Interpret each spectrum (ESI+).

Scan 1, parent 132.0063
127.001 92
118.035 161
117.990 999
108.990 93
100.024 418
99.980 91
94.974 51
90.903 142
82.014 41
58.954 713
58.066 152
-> Reads as magnesium adduct ion (MgC3H7NOCl+). tR 0.3 min.

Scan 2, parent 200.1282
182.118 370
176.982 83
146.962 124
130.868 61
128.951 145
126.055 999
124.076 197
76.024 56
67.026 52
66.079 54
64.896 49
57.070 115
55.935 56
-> Ion formula probably C10H18NO3+. This ion alone may not settle the call. tR 1.9 min.
Annotated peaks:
57.070 C4H9+
182.118 C10H16NO2+

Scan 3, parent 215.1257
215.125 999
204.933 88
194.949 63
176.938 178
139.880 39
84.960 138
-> Likely inorganic or metal-containing ion. A better scan would help confirm this. tR 2.3 min.

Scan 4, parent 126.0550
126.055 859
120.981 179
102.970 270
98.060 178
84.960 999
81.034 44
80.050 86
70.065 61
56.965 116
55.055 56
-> The ion is C6H8NO2+. Much of the strong signal is not assigned to this ion. tR 2.6 min.

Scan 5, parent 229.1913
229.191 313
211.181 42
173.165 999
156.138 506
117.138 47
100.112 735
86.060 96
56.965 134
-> Likely N-[6-(propanoylamino)hexyl]propanamide, CCC(=O)NCCCCCCNC(=O)CC (C12H24N2O2, [M+H]+). tR 2.7 min.
Annotated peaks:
86.060 C4H8NO+ (*CNC(=O)CC)
100.112 C6H14N+
117.138 C6H17N2+
156.138 C9H18NO+ (*CCCCCCNC(=O)CC)
173.165 C9H21N2O+ (*NCCCCCCNC(=O)CC)
211.181 C12H23N2O+
229.191 C12H25N2O2+ (precursor)
Possible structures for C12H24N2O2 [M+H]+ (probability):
N-[6-(propanoylamino)hexyl]propanamide, CCC(=O)NCCCCCCNC(=O)CC: 0.74
none of these: 0.26

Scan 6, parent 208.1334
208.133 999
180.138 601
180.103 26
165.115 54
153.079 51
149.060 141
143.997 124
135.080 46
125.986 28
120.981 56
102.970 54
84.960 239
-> Ion formula probably C12H18NO2+. This ion alone may not settle the call. tR 3.2 min.
Annotated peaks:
135.080 C9H11O+
149.060 C9H9O2+
180.138 C11H18NO+
208.133 C12H18NO2+ (precursor)

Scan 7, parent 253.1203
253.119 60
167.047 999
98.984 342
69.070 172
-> Ion formula probably C10H22O5P+. Class: Organic phosphoric acids and derivatives. tR 3.3 min.
Annotated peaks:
69.070 C5H9+
98.984 H4O4P+
167.047 C5H12O4P+
253.119 C10H22O5P+ (precursor)
Possible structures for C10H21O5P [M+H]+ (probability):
CC(C)(CO)COP1(=O)OCC(C)(C)CO1 (in silico): 0.14
CCC(OP1(=O)OCC(C)(C)CO1)C(C)O: 0.07
none of these: 0.79

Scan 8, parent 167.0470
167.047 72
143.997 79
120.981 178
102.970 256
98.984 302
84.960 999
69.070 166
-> The ion is C5H12O4P+. A better scan would help confirm this. Much of the strong signal is not assigned to this ion. tR 3.3 min.

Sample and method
Source given for the study: environmental samples
Instrument: Q Exactive
Method: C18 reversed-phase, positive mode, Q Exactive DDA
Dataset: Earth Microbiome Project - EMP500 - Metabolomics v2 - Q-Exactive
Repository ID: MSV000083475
